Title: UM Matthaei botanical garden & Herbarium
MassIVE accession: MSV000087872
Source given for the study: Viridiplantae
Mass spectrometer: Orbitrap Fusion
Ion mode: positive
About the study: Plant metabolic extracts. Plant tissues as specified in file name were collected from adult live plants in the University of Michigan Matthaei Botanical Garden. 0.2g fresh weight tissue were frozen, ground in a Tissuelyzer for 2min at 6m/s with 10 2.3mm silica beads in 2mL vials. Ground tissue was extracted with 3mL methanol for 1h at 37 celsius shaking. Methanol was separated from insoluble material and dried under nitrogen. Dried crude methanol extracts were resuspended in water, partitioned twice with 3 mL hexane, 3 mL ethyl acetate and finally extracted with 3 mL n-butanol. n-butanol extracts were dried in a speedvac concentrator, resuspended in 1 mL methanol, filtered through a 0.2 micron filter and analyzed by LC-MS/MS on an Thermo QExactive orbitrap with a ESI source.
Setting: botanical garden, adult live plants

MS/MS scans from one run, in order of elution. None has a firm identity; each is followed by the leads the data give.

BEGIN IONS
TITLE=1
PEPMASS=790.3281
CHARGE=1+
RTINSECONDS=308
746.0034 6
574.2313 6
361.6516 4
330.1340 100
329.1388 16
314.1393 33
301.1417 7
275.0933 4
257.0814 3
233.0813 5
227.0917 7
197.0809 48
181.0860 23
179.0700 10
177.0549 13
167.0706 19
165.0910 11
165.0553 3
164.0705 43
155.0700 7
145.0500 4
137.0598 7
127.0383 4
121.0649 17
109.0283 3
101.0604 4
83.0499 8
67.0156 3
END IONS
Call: C39H52NO16+; most likely C39H51NO16 as [M+H]+. No structure assigned.
Fragment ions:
330.1340: C18H20NO5+
329.1388: C19H21O5+
314.1393: C18H20NO4+
233.0813: C13H13O4+
227.0917: C11H15O5+
197.0809: C10H13O4+
181.0860: C10H13O3+
179.0700: C10H11O3+
177.0549: C10H9O3+
167.0706: C9H11O3+
165.0910: C10H13O2+
164.0705: C9H10NO2+
155.0700: C8H11O3+
137.0598: C8H9O2+
127.0383: C6H7O3+
121.0649: C8H9O+
83.0499: C5H7O+

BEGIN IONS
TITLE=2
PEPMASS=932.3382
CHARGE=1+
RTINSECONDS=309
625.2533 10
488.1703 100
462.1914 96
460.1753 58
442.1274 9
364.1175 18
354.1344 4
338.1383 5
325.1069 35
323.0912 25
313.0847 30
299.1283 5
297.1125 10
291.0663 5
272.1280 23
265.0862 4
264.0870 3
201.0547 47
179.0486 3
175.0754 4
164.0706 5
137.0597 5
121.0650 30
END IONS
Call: C46H54N5O14S+; most likely C46H53N5O14S as [M+H]+. No structure assigned. Likely class: Carboxylic acids and derivatives.
Candidates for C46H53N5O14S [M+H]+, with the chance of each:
COc1cc(C(SCC(NC(=O)CCC(N)C(=O)O)C(=O)NCC(=O)O)C2C(=O)N(CCc3ccc(O)cc3)C(c3ccc(O)c(OC)c3)C2C(=O)NCCc2ccc(O)cc2)ccc1O (in silico) (0.06)
COc1cc(C=C(C(=O)NCCc2ccc(O)cc2)C(C(=O)NCCc2ccc(O)cc2)C(SCC(NC(=O)CCC(N)C(=O)O)C(=O)NCC(=O)O)c2ccc(O)c(OC)c2)ccc1O (in silico) (0.05)
something else (0.89)
Fragment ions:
175.0754: C11H11O2+
164.0706: C9H10NO2+
137.0597: C8H9O2+
121.0650: C8H9O+

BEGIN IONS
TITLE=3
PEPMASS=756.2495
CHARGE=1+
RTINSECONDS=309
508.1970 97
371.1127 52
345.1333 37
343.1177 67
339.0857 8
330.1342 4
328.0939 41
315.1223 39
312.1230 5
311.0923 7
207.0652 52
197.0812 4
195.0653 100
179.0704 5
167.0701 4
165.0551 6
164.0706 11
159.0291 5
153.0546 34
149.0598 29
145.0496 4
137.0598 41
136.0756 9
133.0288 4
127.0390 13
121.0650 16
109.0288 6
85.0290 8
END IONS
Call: C37H42NO16+; most likely C37H41NO16 as [M+H]+. No structure assigned.
Fragment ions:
508.1970: C28H30NO8+
371.1127: C20H19O7+
345.1333: C19H21O6+
343.1177: C19H19O6+
328.0939: C18H16O6+•
315.1223: C18H19O5+
312.1230: C18H18NO4+
311.0923: C18H15O5+
207.0652: C11H11O4+
197.0812: C10H13O4+
195.0653: C10H11O4+
179.0704: C10H11O3+
167.0701: C9H11O3+
165.0551: C9H9O3+
164.0706: C9H10NO2+
159.0291: C6H7O5+
153.0546: C8H9O3+
149.0598: C9H9O2+
145.0496: C6H9O4+
137.0598: C8H9O2+
136.0756: C8H10NO+
133.0288: C8H5O2+
127.0390: C6H7O3+
121.0650: C8H9O+
109.0288: C6H5O2+
85.0290: C4H5O2+

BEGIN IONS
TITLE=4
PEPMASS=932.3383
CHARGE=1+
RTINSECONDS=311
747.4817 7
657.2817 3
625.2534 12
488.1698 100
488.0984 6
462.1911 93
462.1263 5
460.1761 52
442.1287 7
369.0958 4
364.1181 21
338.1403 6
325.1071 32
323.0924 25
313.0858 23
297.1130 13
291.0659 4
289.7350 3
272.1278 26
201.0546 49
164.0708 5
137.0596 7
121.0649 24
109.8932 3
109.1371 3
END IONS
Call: C46H54N5O14S+; most likely C46H53N5O14S as [M+H]+. No structure assigned. Likely class: Carboxylic acids and derivatives.
Candidates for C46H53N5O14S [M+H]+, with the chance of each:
COc1cc(C(SCC(NC(=O)CCC(N)C(=O)O)C(=O)NCC(=O)O)C2C(=O)N(CCc3ccc(O)cc3)C(c3ccc(O)c(OC)c3)C2C(=O)NCCc2ccc(O)cc2)ccc1O (in silico) (0.06)
COc1cc(C=C(C(=O)NCCc2ccc(O)cc2)C(C(=O)NCCc2ccc(O)cc2)C(SCC(NC(=O)CCC(N)C(=O)O)C(=O)NCC(=O)O)c2ccc(O)c(OC)c2)ccc1O (in silico) (0.05)
something else (0.89)
Fragment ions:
338.1403: C21H16N5+
164.0708: C9H10NO2+
137.0596: C8H9O2+
121.0649: C8H9O+

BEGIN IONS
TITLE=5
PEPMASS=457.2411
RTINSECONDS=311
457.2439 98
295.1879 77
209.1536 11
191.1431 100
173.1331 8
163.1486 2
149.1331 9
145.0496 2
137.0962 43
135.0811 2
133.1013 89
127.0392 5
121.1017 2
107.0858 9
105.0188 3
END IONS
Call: Best ion formula, uncertain: C21H38NaO9+. Another ion of the same compound would help confirm this.
Fragment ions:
457.2439: C21H38NaO9+ precursor
295.1879: C15H28NaO4+
209.1536: C13H21O2+
191.1431: C13H19O+
173.1331: C13H17+
149.1331: C11H17+
137.0962: C9H13O+
133.1013: C10H13+
127.0392: C6H7O3+
107.0858: C8H11+

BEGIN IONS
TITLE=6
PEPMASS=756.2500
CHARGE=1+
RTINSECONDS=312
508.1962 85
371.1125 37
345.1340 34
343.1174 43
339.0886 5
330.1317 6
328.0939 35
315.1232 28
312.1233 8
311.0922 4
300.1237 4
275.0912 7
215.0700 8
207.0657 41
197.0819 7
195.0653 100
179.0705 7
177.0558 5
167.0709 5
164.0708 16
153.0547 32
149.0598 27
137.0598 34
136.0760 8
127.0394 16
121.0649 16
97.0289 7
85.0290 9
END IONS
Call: C37H42NO16+; most likely C37H41NO16 as [M+H]+. No structure assigned.
Fragment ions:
508.1962: C28H30NO8+
371.1125: C20H19O7+
345.1340: C19H21O6+
343.1174: C19H19O6+
328.0939: C18H16O6+•
315.1232: C18H19O5+
312.1233: C18H18NO4+
311.0922: C18H15O5+
275.0912: C15H15O5+
215.0700: C13H11O3+
207.0657: C11H11O4+
197.0819: C10H13O4+
195.0653: C10H11O4+
179.0705: C10H11O3+
177.0558: C10H9O3+
167.0709: C9H11O3+
164.0708: C9H10NO2+
153.0547: C8H9O3+
149.0598: C9H9O2+
137.0598: C8H9O2+
136.0760: C8H10NO+
127.0394: C6H7O3+
121.0649: C8H9O+
97.0289: C5H5O2+
85.0290: C4H5O2+

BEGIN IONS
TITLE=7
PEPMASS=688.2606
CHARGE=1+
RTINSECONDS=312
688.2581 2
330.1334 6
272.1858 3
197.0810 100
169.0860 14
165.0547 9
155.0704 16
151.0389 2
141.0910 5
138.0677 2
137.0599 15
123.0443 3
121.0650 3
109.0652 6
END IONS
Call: Best ion formula, uncertain: C34H42NO14+. A better scan would help confirm this.
Fragment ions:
688.2581: C34H42NO14+ precursor
330.1334: C18H20NO5+
197.0810: C10H13O4+
169.0860: C9H13O3+
165.0547: C9H9O3+
155.0704: C8H11O3+
141.0910: C8H13O2+
137.0599: C8H9O2+
109.0652: C7H9O+

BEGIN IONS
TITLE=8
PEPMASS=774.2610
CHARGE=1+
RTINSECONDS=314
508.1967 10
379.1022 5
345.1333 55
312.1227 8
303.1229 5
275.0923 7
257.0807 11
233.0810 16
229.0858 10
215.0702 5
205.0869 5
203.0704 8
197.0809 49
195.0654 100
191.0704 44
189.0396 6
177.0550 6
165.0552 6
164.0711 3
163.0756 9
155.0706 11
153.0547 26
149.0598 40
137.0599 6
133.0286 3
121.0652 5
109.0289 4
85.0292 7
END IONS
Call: Best ion formula, uncertain: C37H44NO17+.
Fragment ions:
508.1967: C28H30NO8+
379.1022: C18H19O9+
345.1333: C19H21O6+
312.1227: C18H18NO4+
303.1229: C17H19O5+
275.0923: C15H15O5+
257.0807: C15H13O4+
233.0810: C13H13O4+
229.0858: C14H13O3+
215.0702: C13H11O3+
205.0869: C12H13O3+
203.0704: C12H11O3+
197.0809: C10H13O4+
195.0654: C10H11O4+
191.0704: C11H11O3+
189.0396: C7H9O6+
177.0550: C10H9O3+
165.0552: C9H9O3+
163.0756: C10H11O2+
155.0706: C8H11O3+
153.0547: C8H9O3+
149.0598: C9H9O2+
137.0599: C8H9O2+
121.0652: C8H9O+
85.0292: C4H5O2+

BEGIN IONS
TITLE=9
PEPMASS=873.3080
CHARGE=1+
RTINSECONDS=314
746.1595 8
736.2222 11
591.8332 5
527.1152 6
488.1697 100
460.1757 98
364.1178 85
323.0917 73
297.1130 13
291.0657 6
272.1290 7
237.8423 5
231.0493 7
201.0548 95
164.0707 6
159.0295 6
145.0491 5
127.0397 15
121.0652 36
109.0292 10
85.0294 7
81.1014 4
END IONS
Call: Small ions: 159.0295 C6H7O5+, 121.0652 C8H9O+.

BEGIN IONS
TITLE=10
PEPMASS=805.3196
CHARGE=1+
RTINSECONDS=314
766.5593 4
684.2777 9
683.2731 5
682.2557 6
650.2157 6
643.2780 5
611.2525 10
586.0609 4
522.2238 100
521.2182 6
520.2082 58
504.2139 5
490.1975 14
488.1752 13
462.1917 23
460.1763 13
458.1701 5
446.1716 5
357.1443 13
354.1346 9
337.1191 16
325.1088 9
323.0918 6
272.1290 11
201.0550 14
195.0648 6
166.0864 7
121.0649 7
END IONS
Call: Small ions: 166.0864 C9H12NO2+, 121.0649 C8H9O+.

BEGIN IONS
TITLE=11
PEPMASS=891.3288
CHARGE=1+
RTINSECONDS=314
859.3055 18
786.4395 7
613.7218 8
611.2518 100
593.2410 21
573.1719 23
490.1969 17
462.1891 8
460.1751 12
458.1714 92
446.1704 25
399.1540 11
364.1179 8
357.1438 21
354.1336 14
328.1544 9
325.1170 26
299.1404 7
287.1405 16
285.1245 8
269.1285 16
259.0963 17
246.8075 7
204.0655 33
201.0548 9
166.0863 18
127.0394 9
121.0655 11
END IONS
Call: Likely Ep-PxB-4, C=CC1=C(C)C(=Cc2[nH]c(C3c4[nH]c(Cc5[nH]c(C=O)c(C)c5CCOC5OC(COC(=O)CC(=O)O)C(O)C(O)C5O)c(C)c4C(=O)C3C(=O)OC)c(CCC(=O)O)c2C)NC1=O or a close isomer (C44H50N4O16, [M+H]+). Likely class: Tetrapyrroles and derivatives.
Candidates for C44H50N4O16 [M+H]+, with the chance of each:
Ep-PxB-4, C=CC1=C(C)C(=Cc2[nH]c(C3c4[nH]c(Cc5[nH]c(C=O)c(C)c5CCOC5OC(COC(=O)CC(=O)O)C(O)C(O)C5O)c(C)c4C(=O)C3C(=O)OC)c(CCC(=O)O)c2C)NC1=O (0.78)
something else (0.22)
Fragment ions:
859.3055: C43H47N4O15+ (loss of CH4O)
611.2518: C34H35N4O7+
593.2410: C34H33N4O6+
573.1719: C27H29N2O12+
490.1969: C27H28N3O6+
458.1714: C26H24N3O5+
446.1704: C25H24N3O5+
399.1540: C18H25NO9+•
364.1179: C21H18NO5+
354.1336: C20H20NO5+
328.1544: C19H22NO4+
325.1170: C15H19NO7+•
299.1404: C17H19N2O3+
285.1245: C16H17N2O3+
269.1285: C16H17N2O2+
259.0963: C15H15O4+
204.0655: C11H10NO3+
201.0548: C12H9O3+
166.0863: C9H12NO2+
127.0394: C6H7O3+
121.0655: C8H9O+

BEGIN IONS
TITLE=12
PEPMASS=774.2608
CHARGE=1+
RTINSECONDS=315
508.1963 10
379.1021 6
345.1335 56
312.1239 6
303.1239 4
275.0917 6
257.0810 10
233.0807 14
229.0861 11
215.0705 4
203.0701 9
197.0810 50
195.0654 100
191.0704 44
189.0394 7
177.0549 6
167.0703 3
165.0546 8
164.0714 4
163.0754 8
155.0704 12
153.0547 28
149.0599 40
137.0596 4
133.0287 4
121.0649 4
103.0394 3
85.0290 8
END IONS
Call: Best ion formula, uncertain: C37H44NO17+.
Fragment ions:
508.1963: C28H30NO8+
379.1021: C18H19O9+
345.1335: C19H21O6+
312.1239: C18H18NO4+
303.1239: C17H19O5+
275.0917: C15H15O5+
257.0810: C15H13O4+
233.0807: C13H13O4+
229.0861: C14H13O3+
203.0701: C12H11O3+
197.0810: C10H13O4+
195.0654: C10H11O4+
191.0704: C11H11O3+
189.0394: C7H9O6+
177.0549: C10H9O3+
165.0546: C9H9O3+
163.0754: C10H11O2+
155.0704: C8H11O3+
153.0547: C8H9O3+
149.0599: C9H9O2+
137.0596: C8H9O2+
121.0649: C8H9O+
85.0290: C4H5O2+

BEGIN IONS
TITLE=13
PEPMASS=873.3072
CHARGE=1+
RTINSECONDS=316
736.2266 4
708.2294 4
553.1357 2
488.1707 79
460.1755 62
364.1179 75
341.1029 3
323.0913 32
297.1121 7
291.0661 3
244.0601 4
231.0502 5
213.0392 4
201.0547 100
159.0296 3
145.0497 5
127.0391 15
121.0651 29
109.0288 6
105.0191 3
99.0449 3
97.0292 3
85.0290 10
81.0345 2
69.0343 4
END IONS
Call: Best ion formula, uncertain: C43H50N2NaO16+. Another ion of the same compound would help confirm this.
Fragment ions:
488.1707: C28H26NO7+
460.1755: C27H26NO6+
364.1179: C21H18NO5+
323.0913: C19H15O5+
297.1121: C18H17O4+
244.0601: C13H10NO4+
231.0502: C9H11O7+
201.0547: C12H9O3+
145.0497: C6H9O4+
127.0391: C6H7O3+
121.0651: C8H9O+
109.0288: C6H5O2+
85.0290: C4H5O2+
69.0343: C4H5O+

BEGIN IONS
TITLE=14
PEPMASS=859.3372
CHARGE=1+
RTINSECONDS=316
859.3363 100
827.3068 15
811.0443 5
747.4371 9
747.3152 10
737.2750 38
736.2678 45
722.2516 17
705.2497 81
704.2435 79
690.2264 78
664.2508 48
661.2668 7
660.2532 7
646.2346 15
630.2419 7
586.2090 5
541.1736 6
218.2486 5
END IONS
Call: Best ion formula, uncertain: C42H52N4NaO14+. Another ion of the same compound would help confirm this.
Fragment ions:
859.3363: C42H52N4NaO14+ precursor
747.3152: C40H47N2O12+
736.2678: C35H43N3NaO13+
705.2497: C34H40N3NaO12+•
704.2435: C34H39N3NaO12+
690.2264: C33H37N3NaO12+
660.2532: C33H39N3NaO10+
630.2419: C32H37N3NaO9+
586.2090: C33H32NO9+

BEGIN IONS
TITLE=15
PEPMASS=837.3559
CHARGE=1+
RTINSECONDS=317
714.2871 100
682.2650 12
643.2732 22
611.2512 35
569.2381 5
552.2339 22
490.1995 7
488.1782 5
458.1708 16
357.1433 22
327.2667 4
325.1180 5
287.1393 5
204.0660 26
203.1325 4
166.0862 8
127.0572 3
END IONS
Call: C42H53N4O14+; most likely C42H52N4O14 as [M+H]+. No structure assigned. Likely class: Tetrapyrroles and derivatives.
Fragment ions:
714.2871: C35H44N3O13+
682.2650: C39H40NO10+
643.2732: C29H43N2O14+
569.2381: C31H37O10+
552.2339: C29H34N3O8+
488.1782: C21H30NO12+
458.1708: C26H24N3O5+
357.1433: C16H23NO8+•
325.1180: C18H17N2O4+
287.1393: C16H19N2O3+
204.0660: C11H10NO3+
166.0862: C9H12NO2+

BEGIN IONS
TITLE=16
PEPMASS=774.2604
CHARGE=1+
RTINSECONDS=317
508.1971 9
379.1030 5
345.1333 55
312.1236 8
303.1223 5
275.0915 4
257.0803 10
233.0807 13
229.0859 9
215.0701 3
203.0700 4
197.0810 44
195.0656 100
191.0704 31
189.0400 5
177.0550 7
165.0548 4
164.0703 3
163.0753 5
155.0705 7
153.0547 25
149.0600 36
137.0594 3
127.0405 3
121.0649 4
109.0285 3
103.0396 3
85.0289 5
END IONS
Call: Best ion formula, uncertain: C37H44NO17+.
Fragment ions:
508.1971: C28H30NO8+
379.1030: C18H19O9+
345.1333: C19H21O6+
312.1236: C18H18NO4+
303.1223: C17H19O5+
275.0915: C15H15O5+
257.0803: C15H13O4+
233.0807: C13H13O4+
229.0859: C14H13O3+
203.0700: C12H11O3+
197.0810: C10H13O4+
195.0656: C10H11O4+
191.0704: C11H11O3+
189.0400: C7H9O6+
177.0550: C10H9O3+
163.0753: C10H11O2+
155.0705: C8H11O3+
153.0547: C8H9O3+
149.0600: C9H9O2+
85.0289: C4H5O2+

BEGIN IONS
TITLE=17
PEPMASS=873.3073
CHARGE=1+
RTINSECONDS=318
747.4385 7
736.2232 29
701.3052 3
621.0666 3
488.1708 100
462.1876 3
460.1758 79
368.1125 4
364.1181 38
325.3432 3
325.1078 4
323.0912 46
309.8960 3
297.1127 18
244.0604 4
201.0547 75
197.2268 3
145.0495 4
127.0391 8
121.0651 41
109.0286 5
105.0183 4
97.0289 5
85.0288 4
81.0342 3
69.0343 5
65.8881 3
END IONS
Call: Small ions: 127.0391 C6H7O3+, 121.0651 C8H9O+.

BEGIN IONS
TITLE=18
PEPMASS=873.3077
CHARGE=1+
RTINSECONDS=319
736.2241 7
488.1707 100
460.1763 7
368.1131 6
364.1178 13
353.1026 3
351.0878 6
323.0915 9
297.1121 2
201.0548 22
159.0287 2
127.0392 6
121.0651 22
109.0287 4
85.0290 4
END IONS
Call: Small ions: 127.0392 C6H7O3+, 121.0651 C8H9O+.

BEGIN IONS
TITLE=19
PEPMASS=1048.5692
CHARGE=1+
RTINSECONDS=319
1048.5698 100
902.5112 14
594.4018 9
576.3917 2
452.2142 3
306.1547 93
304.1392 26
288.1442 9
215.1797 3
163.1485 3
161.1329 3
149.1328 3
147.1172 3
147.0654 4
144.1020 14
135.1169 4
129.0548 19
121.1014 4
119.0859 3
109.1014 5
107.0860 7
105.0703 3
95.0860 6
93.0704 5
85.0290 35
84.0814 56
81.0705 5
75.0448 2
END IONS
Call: Best ion formula, uncertain: C51H86NO21+.
Fragment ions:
1048.5698: C51H86NO21+ precursor
902.5112: C45H76NO17+
594.4018: C33H56NO8+
306.1547: C13H24NO7+
304.1392: C13H22NO7+
288.1442: C13H22NO6+
147.0654: C6H11O4+
144.1020: C7H14NO2+
135.1169: C10H15+
129.0548: C6H9O3+
121.1014: C9H13+
109.1014: C8H13+
107.0860: C8H11+
95.0860: C7H11+
93.0704: C7H9+
85.0290: C4H5O2+
84.0814: C5H10N+
81.0705: C6H9+
